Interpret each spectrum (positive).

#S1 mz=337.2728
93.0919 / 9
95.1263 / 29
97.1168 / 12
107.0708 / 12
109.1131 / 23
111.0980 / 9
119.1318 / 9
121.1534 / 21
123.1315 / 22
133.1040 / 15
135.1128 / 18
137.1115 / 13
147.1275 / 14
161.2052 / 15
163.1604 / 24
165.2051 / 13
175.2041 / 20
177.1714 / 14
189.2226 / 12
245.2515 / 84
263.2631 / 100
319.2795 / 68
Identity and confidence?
Fragments with one fitting formula: 135.1128 C5H15N2O2+, 107.0708 C4H11O3+. Retention time: 22.6 min.

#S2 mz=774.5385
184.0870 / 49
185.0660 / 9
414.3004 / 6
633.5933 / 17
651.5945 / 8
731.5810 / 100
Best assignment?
Tentative composition C43H78NNaO7P+. This scan alone may not settle the call. Much of the strong signal is not assigned to this ion. Retention time: 22.0 min.

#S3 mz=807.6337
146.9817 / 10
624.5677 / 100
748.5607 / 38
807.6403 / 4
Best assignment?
Tentatively the lipid SM 40:2;O2 (C45H89N2O6P, [M+Na]+). Confidence 0.51. Retention time: 22.5 min.
Peak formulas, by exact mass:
146.9817 C2H5NaO4P+
748.5607 C42H80NNaO6P+ loss of C3H9N
807.6403 C45H89N2NaO6P+ (precursor)

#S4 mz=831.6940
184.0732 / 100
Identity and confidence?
Tentative composition C47H96N2O7P+. Confidence 0.60. Retention time: 22.6 min.
Peak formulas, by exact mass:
184.0732 C5H15NO4P+

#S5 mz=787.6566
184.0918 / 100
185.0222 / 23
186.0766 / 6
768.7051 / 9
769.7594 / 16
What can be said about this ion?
Tentative composition C45H90N2O6P+. The selected precursor is its M+2 isotope peak. Retention time: 22.3 min.

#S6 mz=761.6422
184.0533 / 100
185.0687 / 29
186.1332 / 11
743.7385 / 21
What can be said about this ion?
Tentative composition C43H88N2O6P+. The selected precursor is its M+2 isotope peak. Retention time: 22.0 min.

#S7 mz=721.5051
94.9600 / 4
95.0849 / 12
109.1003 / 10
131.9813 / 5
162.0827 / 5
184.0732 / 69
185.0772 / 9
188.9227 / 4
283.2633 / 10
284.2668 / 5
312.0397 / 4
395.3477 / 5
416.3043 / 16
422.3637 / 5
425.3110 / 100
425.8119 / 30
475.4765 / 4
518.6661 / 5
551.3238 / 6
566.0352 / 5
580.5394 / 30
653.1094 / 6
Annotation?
Fragments with one fitting formula: 109.1003 C8H13+, 95.0849 C7H11+. Retention time: 22.4 min.

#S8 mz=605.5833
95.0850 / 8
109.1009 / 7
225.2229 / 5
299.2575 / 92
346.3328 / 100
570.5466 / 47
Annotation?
Precursor loses H2O + NH3 to 570.5466. Fragments with one fitting formula: 109.1009 C8H13+, 95.0850 C7H11+. Retention time: 22.7 min.

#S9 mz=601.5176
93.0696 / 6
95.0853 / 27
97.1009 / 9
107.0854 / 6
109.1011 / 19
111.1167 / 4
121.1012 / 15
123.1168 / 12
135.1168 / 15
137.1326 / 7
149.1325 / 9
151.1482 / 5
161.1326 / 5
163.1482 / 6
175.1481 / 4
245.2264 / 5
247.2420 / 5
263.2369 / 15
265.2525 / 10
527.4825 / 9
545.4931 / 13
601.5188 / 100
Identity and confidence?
Tentative composition C39H69O4+. Confidence 0.85. Retention time: 22.5 min.
Peak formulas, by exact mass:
93.0696 C7H9+
95.0853 C7H11+
97.1009 C7H13+
107.0854 C8H11+
109.1011 C8H13+
111.1167 C8H15+
121.1012 C9H13+
123.1168 C9H15+
135.1168 C10H15+
137.1326 C10H17+
149.1325 C11H17+
151.1482 C11H19+
161.1326 C12H17+
163.1482 C12H19+
175.1481 C13H19+
245.2264 C18H29+
247.2420 C18H31+
263.2369 C18H31O+
265.2525 C18H33O+
527.4825 C36H63O2+ loss of C3H6O2
545.4931 C36H65O3+ loss of C3H4O
601.5188 C39H69O4+ (precursor)

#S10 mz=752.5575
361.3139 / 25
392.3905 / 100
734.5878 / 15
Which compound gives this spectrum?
Tentative composition C43H79NO7P+. Retention time: 21.9 min.

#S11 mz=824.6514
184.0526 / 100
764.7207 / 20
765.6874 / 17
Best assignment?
Likely formula C48H90NO7P ([M+H]+, ion C48H91NO7P+). This scan alone may not settle the call. Confidence 0.75. Retention time: 22.7 min.

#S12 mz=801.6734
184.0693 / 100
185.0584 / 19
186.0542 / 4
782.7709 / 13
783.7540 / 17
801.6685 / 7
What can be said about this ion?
Tentative composition C46H92N2O6P+. The selected precursor is its M+2 isotope peak. Retention time: 22.7 min.

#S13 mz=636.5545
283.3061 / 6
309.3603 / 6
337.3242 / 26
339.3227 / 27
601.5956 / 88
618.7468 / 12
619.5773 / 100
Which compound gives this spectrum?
Reads as inorganic or metal-containing ion. Confidence 0.80. Retention time: 22.7 min.

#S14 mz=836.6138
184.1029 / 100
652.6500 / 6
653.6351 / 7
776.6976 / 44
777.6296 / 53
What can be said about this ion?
Tentative composition C48H87NO8P+. This scan alone may not settle the call. Retention time: 21.4 min.

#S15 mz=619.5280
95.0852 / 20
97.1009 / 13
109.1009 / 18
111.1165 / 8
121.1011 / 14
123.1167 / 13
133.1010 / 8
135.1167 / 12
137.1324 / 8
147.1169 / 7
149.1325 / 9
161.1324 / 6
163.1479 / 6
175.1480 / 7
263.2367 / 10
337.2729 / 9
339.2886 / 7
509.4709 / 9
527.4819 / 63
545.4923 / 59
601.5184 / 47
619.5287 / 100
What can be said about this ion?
Likely formula C39H70O5 ([M+H]+, ion C39H71O5+). Confidence 0.85. Retention time: 22.6 min.
Peak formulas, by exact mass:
95.0852 C7H11+
97.1009 C7H13+
109.1009 C8H13+
111.1165 C8H15+
121.1011 C9H13+
123.1167 C9H15+
133.1010 C10H13+
135.1167 C10H15+
137.1324 C10H17+
147.1169 C11H15+
149.1325 C11H17+
161.1324 C12H17+
163.1479 C12H19+
175.1480 C13H19+
263.2367 C18H31O+
337.2729 C21H37O3+
339.2886 C21H39O3+
509.4709 C36H61O+
527.4819 C36H63O2+ loss of C3H8O3
545.4923 C36H65O3+ loss of C3H6O2
601.5184 C39H69O4+ loss of H2O
619.5287 C39H71O5+ (precursor)

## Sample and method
Organism or sample type: Homo sapiens
Acquired on: LTQ Velos ETD
This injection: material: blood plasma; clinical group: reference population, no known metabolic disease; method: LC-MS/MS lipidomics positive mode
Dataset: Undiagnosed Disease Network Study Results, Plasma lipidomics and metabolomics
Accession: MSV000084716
